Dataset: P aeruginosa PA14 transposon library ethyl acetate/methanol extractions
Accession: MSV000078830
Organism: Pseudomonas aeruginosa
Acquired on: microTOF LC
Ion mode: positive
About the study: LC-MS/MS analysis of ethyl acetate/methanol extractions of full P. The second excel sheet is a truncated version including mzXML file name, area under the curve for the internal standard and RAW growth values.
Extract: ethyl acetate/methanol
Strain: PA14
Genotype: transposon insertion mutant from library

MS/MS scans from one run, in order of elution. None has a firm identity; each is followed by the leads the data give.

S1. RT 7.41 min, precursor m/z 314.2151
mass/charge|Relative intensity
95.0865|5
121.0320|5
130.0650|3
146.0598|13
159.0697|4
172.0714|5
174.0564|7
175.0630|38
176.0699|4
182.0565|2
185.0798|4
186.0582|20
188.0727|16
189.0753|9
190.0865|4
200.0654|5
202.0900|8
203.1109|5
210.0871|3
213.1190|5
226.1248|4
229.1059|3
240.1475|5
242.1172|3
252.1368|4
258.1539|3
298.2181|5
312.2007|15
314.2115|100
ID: Reads as metal adduct ion. Estimated probability 0.77.

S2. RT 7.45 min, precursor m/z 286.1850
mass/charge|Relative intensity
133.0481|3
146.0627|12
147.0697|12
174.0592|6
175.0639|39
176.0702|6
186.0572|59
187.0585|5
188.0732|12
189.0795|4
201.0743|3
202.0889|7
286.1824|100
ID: Probably not a sample metabolite as such: calcium adduct ion, CaC15H29NNa+. Estimated probability 0.79.

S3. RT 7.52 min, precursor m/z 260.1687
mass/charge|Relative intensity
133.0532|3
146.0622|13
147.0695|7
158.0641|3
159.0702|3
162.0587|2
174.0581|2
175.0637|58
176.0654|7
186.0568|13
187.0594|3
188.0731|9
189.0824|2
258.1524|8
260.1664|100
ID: Tentatively 2-heptyl-3-hydroxy-4(1H)-Quinolone, CCCCCCCc1nc2ccccc2c(O)c1O (C16H21NO2, [M+H]+). Estimated probability 0.53.
Ranked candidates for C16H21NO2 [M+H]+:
2-heptyl-3-hydroxy-4(1H)-Quinolone, CCCCCCCc1nc2ccccc2c(O)c1O 0.53
none of these 0.47

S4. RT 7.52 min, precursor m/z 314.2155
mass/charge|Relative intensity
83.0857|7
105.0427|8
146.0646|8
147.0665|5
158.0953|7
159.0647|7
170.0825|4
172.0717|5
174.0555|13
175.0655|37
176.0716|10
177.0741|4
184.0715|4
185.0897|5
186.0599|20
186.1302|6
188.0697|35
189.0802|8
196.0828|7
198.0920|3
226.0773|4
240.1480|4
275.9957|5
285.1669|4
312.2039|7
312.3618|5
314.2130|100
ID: Reads as metal adduct ion. Estimated probability 0.77.

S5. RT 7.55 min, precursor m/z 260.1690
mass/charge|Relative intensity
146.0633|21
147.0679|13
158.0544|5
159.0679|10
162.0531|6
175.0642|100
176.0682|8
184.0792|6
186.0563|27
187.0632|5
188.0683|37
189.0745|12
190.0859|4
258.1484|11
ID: Tentatively 2-heptyl-3-hydroxy-4(1H)-Quinolone, CCCCCCCc1nc2ccccc2c(O)c1O (C16H21NO2, [M+H]+). Estimated probability 0.53.
Ranked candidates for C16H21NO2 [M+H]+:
2-heptyl-3-hydroxy-4(1H)-Quinolone, CCCCCCCc1nc2ccccc2c(O)c1O 0.53
none of these 0.47
Annotated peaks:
162.0531 = C9H8NO2+ (loss of C7H14)
188.0683 = C11H10NO2+ (loss of C5H12)
190.0859 = C11H12NO2+ (loss of C5H10)

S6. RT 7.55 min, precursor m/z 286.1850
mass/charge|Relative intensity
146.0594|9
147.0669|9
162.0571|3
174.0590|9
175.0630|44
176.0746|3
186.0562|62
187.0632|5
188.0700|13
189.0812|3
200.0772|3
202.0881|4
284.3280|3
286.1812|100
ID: Probably not a sample metabolite as such: calcium adduct ion, CaC15H29NNa+. Estimated probability 0.79.

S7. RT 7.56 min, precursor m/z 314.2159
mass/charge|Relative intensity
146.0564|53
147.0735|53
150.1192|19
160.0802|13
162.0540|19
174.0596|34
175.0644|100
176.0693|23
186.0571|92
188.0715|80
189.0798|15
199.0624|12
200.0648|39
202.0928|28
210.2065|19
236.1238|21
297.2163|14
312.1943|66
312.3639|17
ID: Best ion formula, uncertain: C20H28NO2+. A better scan would help confirm this.

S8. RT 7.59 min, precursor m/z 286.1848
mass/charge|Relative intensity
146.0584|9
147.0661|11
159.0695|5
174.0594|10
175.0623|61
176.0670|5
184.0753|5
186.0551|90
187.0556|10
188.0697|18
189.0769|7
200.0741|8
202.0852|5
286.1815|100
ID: Probably not a sample metabolite as such: calcium adduct ion, CaC15H29NNa+. Estimated probability 0.79.
